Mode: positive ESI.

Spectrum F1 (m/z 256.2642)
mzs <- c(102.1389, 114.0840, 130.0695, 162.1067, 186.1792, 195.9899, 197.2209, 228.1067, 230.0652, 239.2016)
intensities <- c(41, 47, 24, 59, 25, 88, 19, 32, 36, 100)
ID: Best ion formula, uncertain: C16H34NO+. This scan alone may not settle the call. Some main peaks are unassigned, so the spectrum may be mixed. RT 32.8 min.

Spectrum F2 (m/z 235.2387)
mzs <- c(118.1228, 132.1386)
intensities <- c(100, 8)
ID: Best ion formula, uncertain: C12H31N2O2+. Confidence 0.81. RT 32.8 min.
Fragment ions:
- 132.1386 C7H18NO+ (loss of C5H13NO)
- 118.1228 C6H16NO+ (loss of C6H15NO)

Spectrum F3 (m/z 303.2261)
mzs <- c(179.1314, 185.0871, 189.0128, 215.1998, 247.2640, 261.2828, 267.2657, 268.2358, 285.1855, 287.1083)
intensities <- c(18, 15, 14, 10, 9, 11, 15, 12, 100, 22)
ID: Best ion formula, uncertain: C13H32N2NaO4+. Another ion of the same compound would help confirm this. Some main peaks are unassigned, so the spectrum may be mixed. RT 32.9 min.

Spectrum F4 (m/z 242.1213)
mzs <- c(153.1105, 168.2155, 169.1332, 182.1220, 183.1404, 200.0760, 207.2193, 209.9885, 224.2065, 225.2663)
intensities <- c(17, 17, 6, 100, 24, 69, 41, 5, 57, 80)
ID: Best ion formula, uncertain: C12H20NO2S+. This scan alone may not settle the call. Some main peaks are unassigned, so the spectrum may be mixed. RT 33.0 min.

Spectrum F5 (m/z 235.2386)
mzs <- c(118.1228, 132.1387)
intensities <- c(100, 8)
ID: Best ion formula, uncertain: C12H31N2O2+. Confidence 0.63. RT 33.0 min.
Fragment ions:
- 132.1387 C7H18NO+ (loss of C5H13NO)
- 118.1228 C6H16NO+ (loss of C6H15NO)

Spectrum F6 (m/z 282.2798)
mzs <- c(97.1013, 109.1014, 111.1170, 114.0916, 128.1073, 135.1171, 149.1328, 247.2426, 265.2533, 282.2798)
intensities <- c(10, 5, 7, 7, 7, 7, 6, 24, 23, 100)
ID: A weak lead: FA 18:1 amide, C18H35NO, [M+H]+. Confidence 0.61. RT 33.0 min.
Fragment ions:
- 282.2798 C18H36NO+ (precursor)
- 265.2533 C18H33O+ (loss of NH3)
- 247.2426 C18H31+ (loss of H2O + NH3)
- 149.1328 C11H17+ (loss of C7H19NO)
- 135.1171 C10H15+ (loss of C8H21NO)
- 128.1073 C7H14NO+ (loss of C11H22)
- 114.0916 C6H12NO+ (loss of C12H24)
- 111.1170 C8H15+ (loss of C10H21NO)
- 109.1014 C8H13+ (loss of C10H23NO)
- 97.1013 C7H13+ (loss of C11H23NO)

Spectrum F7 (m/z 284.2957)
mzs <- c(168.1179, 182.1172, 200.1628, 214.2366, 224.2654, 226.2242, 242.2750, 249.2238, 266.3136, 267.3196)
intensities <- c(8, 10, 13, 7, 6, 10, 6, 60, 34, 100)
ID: Best ion formula, uncertain: C18H38NO+. Some main peaks are unassigned, so the spectrum may be mixed. RT 33.2 min.

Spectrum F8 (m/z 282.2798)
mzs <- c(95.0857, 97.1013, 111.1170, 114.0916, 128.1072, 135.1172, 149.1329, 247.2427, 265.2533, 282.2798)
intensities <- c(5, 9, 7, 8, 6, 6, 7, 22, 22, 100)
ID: A weak lead: FA 18:1 amide, C18H35NO, [M+H]+. Confidence 0.61. RT 33.2 min.
Fragment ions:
- 282.2798 C18H36NO+ (precursor)
- 265.2533 C18H33O+ (loss of NH3)
- 247.2427 C18H31+ (loss of H2O + NH3)
- 149.1329 C11H17+ (loss of C7H19NO)
- 135.1172 C10H15+ (loss of C8H21NO)
- 128.1072 C7H14NO+ (loss of C11H22)
- 114.0916 C6H12NO+ (loss of C12H24)
- 111.1170 C8H15+ (loss of C10H21NO)
- 97.1013 C7H13+ (loss of C11H23NO)
- 95.0857 C7H11+ (loss of C11H25NO)

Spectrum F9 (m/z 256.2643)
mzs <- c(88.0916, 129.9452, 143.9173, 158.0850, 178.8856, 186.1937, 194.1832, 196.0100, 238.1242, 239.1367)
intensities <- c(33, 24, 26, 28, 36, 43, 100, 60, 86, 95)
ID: Best ion formula, uncertain: C16H34NO+. This scan alone may not settle the call. Some main peaks are unassigned, so the spectrum may be mixed. RT 33.3 min.

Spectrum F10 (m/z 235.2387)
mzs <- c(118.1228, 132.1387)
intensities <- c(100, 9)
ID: Best ion formula, uncertain: C12H31N2O2+. Confidence 0.81. RT 33.4 min.
Fragment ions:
- 132.1387 C7H18NO+ (loss of C5H13NO)
- 118.1228 C6H16NO+ (loss of C6H15NO)

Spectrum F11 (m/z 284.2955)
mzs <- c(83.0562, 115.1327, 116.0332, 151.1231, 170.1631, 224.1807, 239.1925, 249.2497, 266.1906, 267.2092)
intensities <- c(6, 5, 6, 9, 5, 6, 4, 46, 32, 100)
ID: Best ion formula, uncertain: C18H38NO+. Some main peaks are unassigned, so the spectrum may be mixed. RT 33.4 min.

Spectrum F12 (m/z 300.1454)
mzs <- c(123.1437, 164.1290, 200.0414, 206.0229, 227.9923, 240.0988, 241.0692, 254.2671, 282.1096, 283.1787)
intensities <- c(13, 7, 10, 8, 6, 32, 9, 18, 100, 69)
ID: Small ions: 164.1290 C7H18NO3+. RT 33.4 min.

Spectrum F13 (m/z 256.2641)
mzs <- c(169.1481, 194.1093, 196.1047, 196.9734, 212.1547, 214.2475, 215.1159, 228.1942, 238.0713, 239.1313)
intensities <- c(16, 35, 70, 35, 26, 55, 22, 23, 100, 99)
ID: Best ion formula, uncertain: C16H34NO+. This scan alone may not settle the call. Some main peaks are unassigned, so the spectrum may be mixed. RT 33.5 min.

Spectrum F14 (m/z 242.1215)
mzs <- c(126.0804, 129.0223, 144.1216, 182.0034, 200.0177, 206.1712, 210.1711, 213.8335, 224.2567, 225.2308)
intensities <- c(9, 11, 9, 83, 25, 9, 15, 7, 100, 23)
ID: Best ion formula, uncertain: C12H20NO2S+. This scan alone may not settle the call. Some main peaks are unassigned, so the spectrum may be mixed. RT 33.7 min.

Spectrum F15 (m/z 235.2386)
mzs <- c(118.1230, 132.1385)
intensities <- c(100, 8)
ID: Best ion formula, uncertain: C12H31N2O2+. Confidence 0.71. RT 33.7 min.
Fragment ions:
- 132.1385 C7H18NO+ (loss of C5H13NO)
- 118.1230 C6H16NO+ (loss of C6H15NO)

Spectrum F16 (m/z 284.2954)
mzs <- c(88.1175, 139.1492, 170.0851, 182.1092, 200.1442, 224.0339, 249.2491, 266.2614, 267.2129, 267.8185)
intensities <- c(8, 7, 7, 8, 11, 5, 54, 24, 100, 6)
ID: Best ion formula, uncertain: C18H38NO+. Some main peaks are unassigned, so the spectrum may be mixed. RT 33.7 min.

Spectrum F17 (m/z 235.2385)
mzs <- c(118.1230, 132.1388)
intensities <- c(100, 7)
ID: Best ion formula, uncertain: C12H31N2O2+. Confidence 0.81. RT 33.9 min.
Fragment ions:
- 132.1388 C7H18NO+ (loss of C5H13NO)
- 118.1230 C6H16NO+ (loss of C6H15NO)

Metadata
Organism or sample type: Homo sapiens
MS platform: LTQ Orbitrap Velos
Strain: HEK293T-ACE2
Material: cells
Treatment: mock infection
Study: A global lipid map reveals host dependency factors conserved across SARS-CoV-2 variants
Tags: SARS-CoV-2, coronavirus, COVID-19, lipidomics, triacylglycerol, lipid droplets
